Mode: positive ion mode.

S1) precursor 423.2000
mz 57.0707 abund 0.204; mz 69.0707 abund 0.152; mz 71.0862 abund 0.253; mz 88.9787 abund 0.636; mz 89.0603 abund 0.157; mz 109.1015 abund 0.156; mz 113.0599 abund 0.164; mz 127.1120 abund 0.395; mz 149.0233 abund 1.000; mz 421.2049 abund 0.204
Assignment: Likely formula C17H36O9 ([M+K]+, ion C17H36KO9+). This ion alone may not settle the call. RT 2.3 min.
Annotated peaks: 57.0707 C4H9+; 69.0707 C5H9+; 71.0862 C5H11+; 88.9787 C4H2K+; 89.0603 C4H9O2+; 109.1015 C8H13+; 113.0599 C6H9O2+; 127.1120 C8H15O+

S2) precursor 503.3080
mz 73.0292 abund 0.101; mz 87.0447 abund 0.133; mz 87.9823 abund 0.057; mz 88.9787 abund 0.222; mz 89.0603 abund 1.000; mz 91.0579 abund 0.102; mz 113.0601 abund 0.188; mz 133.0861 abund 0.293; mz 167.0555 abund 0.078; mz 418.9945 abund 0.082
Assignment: [M+H]+ of C22H46O12; a weak lead is undecaethylene glycol, OCCOCCOCCOCCOCCOCCOCCOCCOCCOCCOCCO or something close to it. Class: Organooxygen compounds. RT 2.2 min.
Annotated peaks: 73.0292 C3H5O2+; 87.0447 C4H7O2+; 89.0603 C4H9O2+; 113.0601 C6H9O2+; 167.0555 C5H11O6+
Structure candidates for C22H46O12 [M+H]+, most likely first: undecaethylene glycol, OCCOCCOCCOCCOCCOCCOCCOCCOCCOCCOCCO (0.27); something else (0.73)

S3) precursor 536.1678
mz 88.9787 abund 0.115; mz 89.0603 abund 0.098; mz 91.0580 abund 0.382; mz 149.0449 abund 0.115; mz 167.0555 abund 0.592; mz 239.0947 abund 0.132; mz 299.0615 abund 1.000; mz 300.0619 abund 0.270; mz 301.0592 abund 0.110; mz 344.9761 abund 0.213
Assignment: Reads as siloxane background ion. RT 2.2 min.

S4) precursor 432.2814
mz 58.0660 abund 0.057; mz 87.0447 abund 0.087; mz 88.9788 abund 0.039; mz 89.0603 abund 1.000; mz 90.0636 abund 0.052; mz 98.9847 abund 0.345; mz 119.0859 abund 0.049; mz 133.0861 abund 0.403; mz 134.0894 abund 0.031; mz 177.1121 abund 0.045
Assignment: [M+NH4]+ of C18H38O10; best candidate, uncertain: Nonaethylene glycol, OCCOCCOCCOCCOCCOCCOCCOCCOCCO. RT 2.3 min.
Annotated peaks: 87.0447 C4H7O2+; 89.0603 C4H9O2+; 119.0859 C9H11+; 177.1121 C8H17O4+
Structure candidates for C18H38O10 [M+NH4]+, most likely first: Nonaethylene glycol, OCCOCCOCCOCCOCCOCCOCCOCCOCCO (0.53); something else (0.47)

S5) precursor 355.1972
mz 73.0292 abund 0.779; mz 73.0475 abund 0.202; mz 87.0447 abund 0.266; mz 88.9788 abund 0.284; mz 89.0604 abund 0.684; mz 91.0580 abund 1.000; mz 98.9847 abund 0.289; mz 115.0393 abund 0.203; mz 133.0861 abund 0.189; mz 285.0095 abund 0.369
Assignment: Tentative composition C15H31O9+. The call may need more than this one scan. RT 2.3 min.
Annotated peaks: 73.0292 C3H5O2+; 87.0447 C4H7O2+; 89.0604 C4H9O2+; 115.0393 C5H7O3+
Structure candidates for C15H30O9 [M+H]+, most likely first: O=COCCOCCOCCOCCOCCOCCOCCO (in silico) (0.07); O=C(O)CCOCCOCCOCCOCCOCCOCCO (0.04); something else (0.89)

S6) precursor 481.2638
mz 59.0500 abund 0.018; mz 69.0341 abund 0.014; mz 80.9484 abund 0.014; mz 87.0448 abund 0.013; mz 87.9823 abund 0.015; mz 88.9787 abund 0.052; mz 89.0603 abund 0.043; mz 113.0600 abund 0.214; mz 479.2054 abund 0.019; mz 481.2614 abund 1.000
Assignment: [M+Na]+ of C20H42O11, probably decaethylene glycol, OCCOCCOCCOCCOCCOCCOCCOCCOCCOCCO. Class: Organooxygen compounds. This ion alone may not settle the call. RT 2.3 min.
Annotated peaks: 59.0500 C3H7O+; 69.0341 C4H5O+; 87.0448 C4H7O2+; 89.0603 C4H9O2+ (*CCOCCO); 113.0600 C6H9O2+; 481.2614 C20H42NaO11+ (precursor)

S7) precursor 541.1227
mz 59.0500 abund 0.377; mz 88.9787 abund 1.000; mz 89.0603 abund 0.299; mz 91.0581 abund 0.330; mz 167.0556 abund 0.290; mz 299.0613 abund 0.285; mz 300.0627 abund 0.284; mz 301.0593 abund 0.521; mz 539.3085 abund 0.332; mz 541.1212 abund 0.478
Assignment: By mass alone: 89.0603 C4H9O2+, 59.0500 C3H7O+. No confident formula. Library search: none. RT 2.3 min.

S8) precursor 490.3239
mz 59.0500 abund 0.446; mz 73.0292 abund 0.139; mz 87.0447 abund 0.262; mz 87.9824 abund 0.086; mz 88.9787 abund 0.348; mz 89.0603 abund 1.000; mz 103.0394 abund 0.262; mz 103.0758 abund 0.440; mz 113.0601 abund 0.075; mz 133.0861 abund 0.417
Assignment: [M+NH4]+ of C21H44O11; a weak lead is COCCOCCOCCOCCOCCOCCOCCOCCOCCOCCO or something close to it. RT 2.2 min.
Annotated peaks: 59.0500 C3H7O+; 73.0292 C3H5O2+; 87.0447 C4H7O2+; 89.0603 C4H9O2+; 103.0394 C4H7O3+; 103.0758 C5H11O2+; 113.0601 C6H9O2+
Structure candidates for C21H44O11 [M+NH4]+, most likely first: COCCOCCOCCOCCOCCOCCOCCOCCOCCOCCO (0.43); something else (0.57)

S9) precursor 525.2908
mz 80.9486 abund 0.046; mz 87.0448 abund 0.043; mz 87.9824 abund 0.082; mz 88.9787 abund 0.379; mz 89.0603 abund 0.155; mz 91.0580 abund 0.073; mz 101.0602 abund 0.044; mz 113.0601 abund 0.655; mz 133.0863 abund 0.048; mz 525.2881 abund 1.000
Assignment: Likely formula C24H44O12 ([M+H]+, ion C24H45O12+). RT 2.2 min.
Annotated peaks: 87.0448 C4H7O2+; 89.0603 C4H9O2+; 101.0602 C5H9O2+; 113.0601 C6H9O2+; 525.2881 C24H45O12+ (precursor)

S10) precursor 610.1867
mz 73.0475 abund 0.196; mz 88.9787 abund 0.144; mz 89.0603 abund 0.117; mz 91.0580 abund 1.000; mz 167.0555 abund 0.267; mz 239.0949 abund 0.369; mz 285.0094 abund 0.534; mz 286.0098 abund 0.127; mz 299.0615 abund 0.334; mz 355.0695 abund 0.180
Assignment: Reads as siloxane background ion. RT 2.3 min.

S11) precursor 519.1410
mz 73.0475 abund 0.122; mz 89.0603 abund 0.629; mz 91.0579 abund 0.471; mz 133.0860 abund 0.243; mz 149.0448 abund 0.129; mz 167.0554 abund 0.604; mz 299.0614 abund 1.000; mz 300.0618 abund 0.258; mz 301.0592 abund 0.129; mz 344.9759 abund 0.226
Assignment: Reads as siloxane background ion. RT 2.2 min.

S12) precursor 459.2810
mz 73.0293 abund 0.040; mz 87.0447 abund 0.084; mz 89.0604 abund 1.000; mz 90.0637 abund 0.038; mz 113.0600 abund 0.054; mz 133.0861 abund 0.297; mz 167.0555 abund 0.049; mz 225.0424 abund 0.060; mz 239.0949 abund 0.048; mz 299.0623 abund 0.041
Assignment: [M+H]+ of C20H42O11, probably decaethylene glycol, OCCOCCOCCOCCOCCOCCOCCOCCOCCOCCO. RT 2.3 min.
Annotated peaks: 87.0447 C4H7O2+; 89.0604 C4H9O2+ (*CCOCCO); 113.0600 C6H9O2+; 167.0555 C5H11O6+; 239.0949 C12H15O5+
Structure candidates for C20H42O11 [M+H]+, most likely first: decaethylene glycol, OCCOCCOCCOCCOCCOCCOCCOCCOCCOCCO (0.89); something else (0.11)

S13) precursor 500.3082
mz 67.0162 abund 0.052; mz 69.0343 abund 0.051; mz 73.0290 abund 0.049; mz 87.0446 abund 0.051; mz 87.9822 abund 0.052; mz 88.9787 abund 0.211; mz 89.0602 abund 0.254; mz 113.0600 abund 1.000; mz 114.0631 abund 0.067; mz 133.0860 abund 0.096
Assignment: Likely formula C22H42O11 ([M+NH4]+, ion C22H46NO11+). RT 2.3 min.
Annotated peaks: 69.0343 C4H5O+; 73.0290 C3H5O2+; 87.0446 C4H7O2+; 89.0602 C4H9O2+; 113.0600 C6H9O2+
Structure candidates for C22H42O11 [M+NH4]+, most likely first: C=C(C)C(=O)OCCOCCOCCOCCOCCOCCOCCOCCOCCO (0.29); something else (0.71)

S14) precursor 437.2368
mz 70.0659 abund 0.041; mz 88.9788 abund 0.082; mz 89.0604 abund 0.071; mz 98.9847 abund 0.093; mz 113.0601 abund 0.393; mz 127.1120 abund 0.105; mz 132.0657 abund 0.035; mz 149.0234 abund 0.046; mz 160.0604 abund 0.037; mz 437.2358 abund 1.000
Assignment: By mass alone: 132.0657 C5H10NO3+, 89.0604 C4H9O2+, 70.0659 C4H8N+. No confident formula. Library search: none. RT 2.3 min.

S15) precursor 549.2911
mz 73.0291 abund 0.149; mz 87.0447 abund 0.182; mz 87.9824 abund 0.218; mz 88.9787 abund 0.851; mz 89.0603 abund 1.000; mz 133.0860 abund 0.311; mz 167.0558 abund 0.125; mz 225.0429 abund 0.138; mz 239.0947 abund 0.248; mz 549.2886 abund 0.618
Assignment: By mass alone: 89.0603 C4H9O2+, 87.0447 C4H7O2+, 73.0291 C3H5O2+. No confident formula. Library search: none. RT 2.3 min.

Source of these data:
Organism: Theonella swinhoei
MS platform: Q Exactive
This injection: strain: yellow chemotype
Dataset: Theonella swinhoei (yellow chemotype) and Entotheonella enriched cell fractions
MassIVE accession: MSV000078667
